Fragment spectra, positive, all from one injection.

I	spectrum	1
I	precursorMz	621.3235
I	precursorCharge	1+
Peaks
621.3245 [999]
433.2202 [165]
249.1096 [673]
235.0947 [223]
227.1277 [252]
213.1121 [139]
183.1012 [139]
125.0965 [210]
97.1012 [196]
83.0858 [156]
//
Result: By mass alone: 125.0965 C8H13O+, 97.1012 C7H13+, 83.0858 C6H11+. Candidate ion formulas, none certain: C31H50NaO11+ 0.28. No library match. Retention 340 s.

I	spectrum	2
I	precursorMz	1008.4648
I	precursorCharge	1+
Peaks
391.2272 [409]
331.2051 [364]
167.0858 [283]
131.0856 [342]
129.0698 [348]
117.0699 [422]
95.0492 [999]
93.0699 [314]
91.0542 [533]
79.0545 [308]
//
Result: By mass alone: 131.0856 C10H11+, 129.0698 C10H9+, 117.0699 C9H9+, 95.0492 C6H7O+, 93.0699 C7H9+, 91.0542 C7H7+, 79.0545 C6H7+. Commonly read as 91.0542 (benzyl or tropylium), though other structures fit. No formula scored well. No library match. Retention 344 s.

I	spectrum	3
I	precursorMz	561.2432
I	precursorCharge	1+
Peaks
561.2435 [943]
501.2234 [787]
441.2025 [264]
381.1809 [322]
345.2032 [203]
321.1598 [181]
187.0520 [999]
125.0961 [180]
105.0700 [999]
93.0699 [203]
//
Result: Neutral losses: C2H4O2 to 501.2234, C6H12O6 to 381.1809. By mass alone: 125.0961 C8H13O+, 105.0700 C8H9+, 93.0699 C7H9+. Candidate ion formulas, none certain: C24H43NaO11P+ 0.08. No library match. Retention 339 s.

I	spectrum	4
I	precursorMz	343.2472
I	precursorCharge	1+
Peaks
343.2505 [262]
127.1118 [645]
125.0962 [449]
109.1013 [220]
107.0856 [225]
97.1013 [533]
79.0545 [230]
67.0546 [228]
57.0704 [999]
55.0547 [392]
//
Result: Tentative composition C19H35O5+. Retention 343 s.
Peaks: 55.0547 C4H7+ | 57.0704 C4H9+ | 67.0546 C5H7+ | 79.0545 C6H7+ | 97.1013 C7H13+ | 107.0856 C8H11+ | 109.1013 C8H13+ | 125.0962 C8H13O+ | 127.1118 C8H15O+ | 343.2505 C19H35O5+ (precursor)

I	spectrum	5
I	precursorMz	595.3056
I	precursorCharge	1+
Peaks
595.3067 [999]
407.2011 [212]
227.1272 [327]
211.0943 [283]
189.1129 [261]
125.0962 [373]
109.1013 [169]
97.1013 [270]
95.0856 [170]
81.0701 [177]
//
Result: By mass alone: 125.0962 C8H13O+, 109.1013 C8H13+, 97.1013 C7H13+, 95.0856 C7H11+, 81.0701 C6H9+. No formula scored well. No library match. Retention 343 s.

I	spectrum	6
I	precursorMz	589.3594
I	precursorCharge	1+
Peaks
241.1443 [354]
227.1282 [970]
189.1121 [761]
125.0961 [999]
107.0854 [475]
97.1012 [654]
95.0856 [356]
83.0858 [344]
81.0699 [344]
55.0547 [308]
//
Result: By mass alone: 125.0961 C8H13O+, 107.0854 C8H11+, 97.1012 C7H13+, 95.0856 C7H11+, 83.0858 C6H11+, 81.0699 C6H9+, 55.0547 C4H7+. Candidate ion formulas, none certain: C30H53O11+ 0.27; C31H49N4O7+ 0.10. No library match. Retention 343 s.

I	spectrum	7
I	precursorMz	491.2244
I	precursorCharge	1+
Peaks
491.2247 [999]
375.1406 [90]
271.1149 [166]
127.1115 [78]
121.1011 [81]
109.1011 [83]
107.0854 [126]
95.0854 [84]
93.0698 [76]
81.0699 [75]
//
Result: C24H36NaO9+; most likely C24H36O9 as [M+Na]+. No structure assigned. This scan alone may not settle the call. Retention 344 s.
Peaks: 81.0699 C6H9+ | 93.0698 C7H9+ | 95.0854 C7H11+ | 107.0854 C8H11+ | 109.1011 C8H13+ | 121.1011 C9H13+ | 127.1115 C8H15O+ | 271.1149 C11H20NaO6+ | 375.1406 C18H24NaO7+ (C6H12O2 lost) | 491.2247 C24H36NaO9+ (precursor)

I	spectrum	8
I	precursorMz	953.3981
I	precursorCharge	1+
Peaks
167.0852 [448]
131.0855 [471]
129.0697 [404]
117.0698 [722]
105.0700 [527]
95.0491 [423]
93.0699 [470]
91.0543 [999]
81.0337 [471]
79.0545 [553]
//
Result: By mass alone: 131.0855 C10H11+, 129.0697 C10H9+, 117.0698 C9H9+, 105.0700 C8H9+, 95.0491 C6H7O+, 93.0699 C7H9+, 91.0543 C7H7+, 81.0337 C5H5O+, 79.0545 C6H7+. Commonly read as 91.0543 (benzyl or tropylium), though other structures fit. No formula scored well. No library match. Retention 344 s.

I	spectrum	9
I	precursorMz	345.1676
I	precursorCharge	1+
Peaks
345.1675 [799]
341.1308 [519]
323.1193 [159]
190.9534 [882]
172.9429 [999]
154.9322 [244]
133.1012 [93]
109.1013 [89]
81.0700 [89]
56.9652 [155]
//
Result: Tentative composition C18H26NaO5+. This scan alone may not settle the call. Much of the strong signal is not assigned to this ion. Retention 340 s.

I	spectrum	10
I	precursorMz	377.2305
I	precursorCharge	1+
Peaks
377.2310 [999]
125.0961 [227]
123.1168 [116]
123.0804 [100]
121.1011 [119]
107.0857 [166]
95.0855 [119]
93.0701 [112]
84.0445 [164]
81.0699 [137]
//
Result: Tentative composition C22H33O5+. This scan alone may not settle the call. Retention 339 s.
Peaks: 81.0699 C6H9+ | 93.0701 C7H9+ | 95.0855 C7H11+ | 107.0857 C8H11+ | 121.1011 C9H13+ | 123.0804 C8H11O+ | 123.1168 C9H15+ | 125.0961 C8H13O+ | 377.2310 C22H33O5+ (precursor)

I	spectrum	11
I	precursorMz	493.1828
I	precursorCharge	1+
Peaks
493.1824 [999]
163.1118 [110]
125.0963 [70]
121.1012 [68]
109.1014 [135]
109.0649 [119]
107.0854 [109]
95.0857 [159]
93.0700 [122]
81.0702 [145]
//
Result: C26H30NaO8+; most likely C26H30O8 as [M+Na]+. No structure assigned. Retention 338 s.
Peaks: 81.0702 C6H9+ | 93.0700 C7H9+ | 95.0857 C7H11+ | 107.0854 C8H11+ | 109.0649 C7H9O+ | 109.1014 C8H13+ | 121.1012 C9H13+ | 125.0963 C8H13O+ | 163.1118 C11H15O+ | 493.1824 C26H30NaO8+ (precursor)

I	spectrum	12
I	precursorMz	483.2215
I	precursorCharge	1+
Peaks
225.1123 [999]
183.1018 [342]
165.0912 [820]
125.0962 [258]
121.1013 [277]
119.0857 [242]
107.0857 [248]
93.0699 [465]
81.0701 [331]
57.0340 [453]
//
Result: Tentative composition C22H36NaO10+. Another ion of the same compound would help confirm this. Retention 338 s.
Peaks: 57.0340 C3H5O+ | 81.0701 C6H9+ | 93.0699 C7H9+ | 107.0857 C8H11+ | 119.0857 C9H11+ | 121.1013 C9H13+ | 125.0962 C8H13O+ | 165.0912 C10H13O2+ | 183.1018 C10H15O3+ | 225.1123 C12H17O4+

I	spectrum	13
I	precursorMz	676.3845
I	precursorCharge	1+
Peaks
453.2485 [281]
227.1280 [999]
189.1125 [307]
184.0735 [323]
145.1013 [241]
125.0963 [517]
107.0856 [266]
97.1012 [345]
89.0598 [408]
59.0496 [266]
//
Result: By mass alone: 145.1013 C11H13+, 125.0963 C8H13O+, 107.0856 C8H11+, 97.1012 C7H13+, 89.0598 C4H9O2+, 59.0496 C3H7O+. Commonly read as 89.0598 (polyethylene glycol unit), though other structures fit. Candidate ion formulas, none certain: C40H54NO8+ 0.41. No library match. Retention 339 s.

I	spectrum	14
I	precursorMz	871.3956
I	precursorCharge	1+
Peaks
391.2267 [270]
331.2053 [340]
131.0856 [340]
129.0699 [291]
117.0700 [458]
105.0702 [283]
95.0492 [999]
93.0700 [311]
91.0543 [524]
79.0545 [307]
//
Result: By mass alone: 131.0856 C10H11+, 129.0699 C10H9+, 117.0700 C9H9+, 105.0702 C8H9+, 95.0492 C6H7O+, 93.0700 C7H9+, 91.0543 C7H7+, 79.0545 C6H7+. Commonly read as 91.0543 (benzyl or tropylium), though other structures fit. No formula scored well. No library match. Retention 343 s.

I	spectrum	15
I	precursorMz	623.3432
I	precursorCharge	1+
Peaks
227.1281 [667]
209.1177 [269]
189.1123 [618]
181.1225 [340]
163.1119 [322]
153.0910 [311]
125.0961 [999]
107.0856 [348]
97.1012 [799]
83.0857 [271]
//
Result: By mass alone: 163.1119 C11H15O+, 125.0961 C8H13O+, 107.0856 C8H11+, 97.1012 C7H13+, 83.0857 C6H11+. Candidate ion formulas, none certain: C33H51O11+ 0.38. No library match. Retention 338 s.

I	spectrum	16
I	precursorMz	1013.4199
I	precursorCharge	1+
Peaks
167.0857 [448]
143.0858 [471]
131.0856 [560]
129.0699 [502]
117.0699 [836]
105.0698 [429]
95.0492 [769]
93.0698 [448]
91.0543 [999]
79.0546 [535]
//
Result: By mass alone: 143.0858 C11H11+, 131.0856 C10H11+, 129.0699 C10H9+, 117.0699 C9H9+, 105.0698 C8H9+, 95.0492 C6H7O+, 93.0698 C7H9+, 91.0543 C7H7+, 79.0546 C6H7+. Commonly read as 91.0543 (benzyl or tropylium), though other structures fit. No formula scored well. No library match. Retention 343 s.

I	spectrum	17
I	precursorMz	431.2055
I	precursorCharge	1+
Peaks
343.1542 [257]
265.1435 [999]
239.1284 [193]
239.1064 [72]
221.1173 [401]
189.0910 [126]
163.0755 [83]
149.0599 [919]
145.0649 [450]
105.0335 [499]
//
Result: Tentative composition C24H31O7+. This scan alone may not settle the call. Retention 337 s.
Peaks: 105.0335 C7H5O+ | 145.0649 C10H9O+ | 149.0599 C9H9O2+ | 163.0755 C10H11O2+ | 189.0910 C12H13O2+ | 221.1173 C13H17O3+ | 239.1064 C16H15O2+ (C8H16O5 lost) | 239.1284 C13H19O4+ (C11H12O3 lost) | 265.1435 C15H21O4+ (C9H10O3 lost) | 343.1542 C20H23O5+ (C4H8O2 lost)

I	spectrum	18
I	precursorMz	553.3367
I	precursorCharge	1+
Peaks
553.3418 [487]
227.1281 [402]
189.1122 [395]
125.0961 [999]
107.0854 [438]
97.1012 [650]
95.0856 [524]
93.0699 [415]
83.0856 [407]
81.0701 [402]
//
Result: Candidate ion formulas, none certain: C30H49O9+ 0.86. Assuming C30H49O9+: main product ions: 227.1281 C12H19O4+, 189.1122 C9H17O4+, 125.0961 C8H13O+, 107.0854 C8H11+, 97.1012 C7H13+, 95.0856 C7H11+, 93.0699 C7H9+, 83.0856 C6H11+, 81.0701 C6H9+. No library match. Retention 337 s.

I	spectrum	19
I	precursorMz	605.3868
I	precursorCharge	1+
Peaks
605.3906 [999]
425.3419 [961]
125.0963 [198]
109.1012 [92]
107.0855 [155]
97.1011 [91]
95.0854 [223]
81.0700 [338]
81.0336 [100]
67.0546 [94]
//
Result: By mass alone: 125.0963 C8H13O+, 109.1012 C8H13+, 107.0855 C8H11+, 97.1011 C7H13+, 95.0854 C7H11+, 81.0700 C6H9+, 81.0336 C5H5O+, 67.0546 C5H7+. Candidate ion formulas, none certain: C31H57O11+ 0.30. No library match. Retention 345 s.

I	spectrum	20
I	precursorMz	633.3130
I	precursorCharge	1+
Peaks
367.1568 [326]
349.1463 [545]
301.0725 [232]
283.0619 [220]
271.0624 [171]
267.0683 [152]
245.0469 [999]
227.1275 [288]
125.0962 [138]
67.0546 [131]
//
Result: By mass alone: 125.0962 C8H13O+, 67.0546 C5H7+. No formula scored well. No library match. Retention 342 s.

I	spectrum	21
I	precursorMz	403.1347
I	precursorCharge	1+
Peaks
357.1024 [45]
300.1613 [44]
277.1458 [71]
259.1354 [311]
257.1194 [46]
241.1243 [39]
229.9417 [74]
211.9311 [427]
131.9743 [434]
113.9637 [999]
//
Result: Probably not a sample metabolite as such: iron adduct ion, FeC16H31N2O4S+. Retention 342 s.

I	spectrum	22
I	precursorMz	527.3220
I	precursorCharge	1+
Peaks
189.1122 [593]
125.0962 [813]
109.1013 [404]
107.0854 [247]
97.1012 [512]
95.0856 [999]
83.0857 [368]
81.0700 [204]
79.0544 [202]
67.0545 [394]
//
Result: By mass alone: 125.0962 C8H13O+, 109.1013 C8H13+, 107.0854 C8H11+, 97.1012 C7H13+, 95.0856 C7H11+, 83.0857 C6H11+, 81.0700 C6H9+, 79.0544 C6H7+, 67.0545 C5H7+. Candidate ion formulas, none certain: C28H47O9+ 0.46. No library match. Retention 339 s.

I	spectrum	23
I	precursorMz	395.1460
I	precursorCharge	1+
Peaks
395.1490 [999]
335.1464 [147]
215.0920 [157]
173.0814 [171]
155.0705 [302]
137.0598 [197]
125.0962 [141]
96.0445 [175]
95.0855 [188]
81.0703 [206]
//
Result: By mass alone: 155.0705 C8H11O3+, 125.0962 C8H13O+, 96.0445 C5H6NO+, 95.0855 C7H11+, 81.0703 C6H9+. Candidate ion formulas, none certain: C18H23N2O8+ 0.09. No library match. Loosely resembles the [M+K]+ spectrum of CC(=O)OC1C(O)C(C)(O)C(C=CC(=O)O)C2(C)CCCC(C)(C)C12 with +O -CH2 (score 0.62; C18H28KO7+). Retention 344 s.

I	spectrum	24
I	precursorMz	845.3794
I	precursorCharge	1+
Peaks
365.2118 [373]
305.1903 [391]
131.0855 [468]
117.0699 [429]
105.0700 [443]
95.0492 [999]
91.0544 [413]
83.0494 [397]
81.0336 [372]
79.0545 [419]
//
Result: By mass alone: 131.0855 C10H11+, 117.0699 C9H9+, 105.0700 C8H9+, 95.0492 C6H7O+, 91.0544 C7H7+, 83.0494 C5H7O+, 81.0336 C5H5O+, 79.0545 C6H7+. Commonly read as 91.0544 (benzyl or tropylium), though other structures fit. No formula scored well. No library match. Retention 337 s.

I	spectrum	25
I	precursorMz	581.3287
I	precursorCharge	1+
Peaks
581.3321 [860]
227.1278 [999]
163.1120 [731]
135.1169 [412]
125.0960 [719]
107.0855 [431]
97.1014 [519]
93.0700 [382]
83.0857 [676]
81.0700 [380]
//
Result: By mass alone: 163.1120 C11H15O+, 135.1169 C10H15+, 125.0960 C8H13O+, 107.0855 C8H11+, 97.1014 C7H13+, 93.0700 C7H9+, 83.0857 C6H11+, 81.0700 C6H9+. Candidate ion formulas, none certain: C26H49N2O12+ 0.13. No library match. Retention 341 s.

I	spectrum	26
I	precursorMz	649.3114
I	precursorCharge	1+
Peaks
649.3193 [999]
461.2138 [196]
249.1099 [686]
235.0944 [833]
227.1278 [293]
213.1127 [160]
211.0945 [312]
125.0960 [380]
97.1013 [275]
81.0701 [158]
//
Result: By mass alone: 125.0960 C8H13O+, 97.1013 C7H13+, 81.0701 C6H9+. No formula scored well. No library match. Retention 345 s.

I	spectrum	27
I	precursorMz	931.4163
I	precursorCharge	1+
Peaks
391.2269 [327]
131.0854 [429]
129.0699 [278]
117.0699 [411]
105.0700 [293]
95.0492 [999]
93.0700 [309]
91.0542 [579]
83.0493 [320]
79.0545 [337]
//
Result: By mass alone: 131.0854 C10H11+, 129.0699 C10H9+, 117.0699 C9H9+, 105.0700 C8H9+, 95.0492 C6H7O+, 93.0700 C7H9+, 91.0542 C7H7+, 83.0493 C5H7O+, 79.0545 C6H7+. Commonly read as 91.0542 (benzyl or tropylium), though other structures fit. No formula scored well. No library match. Retention 345 s.

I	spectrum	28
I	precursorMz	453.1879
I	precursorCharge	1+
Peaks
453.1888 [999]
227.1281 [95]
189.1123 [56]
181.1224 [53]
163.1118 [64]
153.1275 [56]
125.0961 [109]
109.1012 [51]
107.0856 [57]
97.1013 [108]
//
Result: By mass alone: 163.1118 C11H15O+, 153.1275 C10H17O+, 125.0961 C8H13O+, 109.1012 C8H13+, 107.0856 C8H11+, 97.1013 C7H13+. Candidate ion formulas, none certain: C19H34O10P+ 0.42; C24H30NaO7+ 0.13. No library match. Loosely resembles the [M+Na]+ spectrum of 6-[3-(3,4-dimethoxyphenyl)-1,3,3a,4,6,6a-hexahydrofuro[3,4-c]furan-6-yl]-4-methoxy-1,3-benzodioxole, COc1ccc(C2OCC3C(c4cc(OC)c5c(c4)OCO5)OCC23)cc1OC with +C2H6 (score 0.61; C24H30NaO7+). Retention 337 s.

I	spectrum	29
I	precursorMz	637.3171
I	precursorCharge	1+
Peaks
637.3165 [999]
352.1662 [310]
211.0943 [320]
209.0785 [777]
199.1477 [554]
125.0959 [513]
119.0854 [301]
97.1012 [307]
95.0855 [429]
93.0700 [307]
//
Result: By mass alone: 125.0959 C8H13O+, 119.0854 C9H11+, 97.1012 C7H13+, 95.0855 C7H11+, 93.0700 C7H9+. No formula scored well. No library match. Retention 340 s.

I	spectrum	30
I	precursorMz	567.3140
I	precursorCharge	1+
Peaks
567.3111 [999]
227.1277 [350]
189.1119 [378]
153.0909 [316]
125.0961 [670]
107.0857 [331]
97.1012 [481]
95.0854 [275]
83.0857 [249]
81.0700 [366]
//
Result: Tentative composition C28H48NaO10+. Another ion of the same compound would help confirm this. Retention 339 s.
Peaks: 81.0700 C6H9+ | 83.0857 C6H11+ | 95.0854 C7H11+ | 97.1012 C7H13+ | 107.0857 C8H11+ | 125.0961 C8H13O+ | 153.0909 C9H13O2+ | 189.1119 C9H17O4+ | 227.1277 C12H19O4+ | 567.3111 C28H48NaO10+ (precursor)

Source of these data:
Acquired on: Q Exactive
Method: C18 RP-UHPLC Q Exactive positive
Run type: blank
Dataset: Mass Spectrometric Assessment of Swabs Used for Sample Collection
Keywords: Swab, metabolomics, GNPS, feces
Accession: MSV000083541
